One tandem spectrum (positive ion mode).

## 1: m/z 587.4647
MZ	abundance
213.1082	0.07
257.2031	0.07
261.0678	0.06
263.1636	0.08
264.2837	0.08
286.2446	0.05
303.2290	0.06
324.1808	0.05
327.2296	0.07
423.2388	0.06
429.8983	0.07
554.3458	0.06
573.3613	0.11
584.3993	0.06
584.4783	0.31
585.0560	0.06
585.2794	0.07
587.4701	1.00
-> Tentative composition C37H63O5+. A better scan would help confirm this. Observed at 9.7 min.

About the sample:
Sample origin: Homo sapiens
Instrument: impact
Sample metadata: extract: ethanol-water (9:1); time: day 0; material: feces; clinical group: healthy; method: C18 reverse phase, ESI positive, Maxis Impact HD
Study: Malawi Legume Study
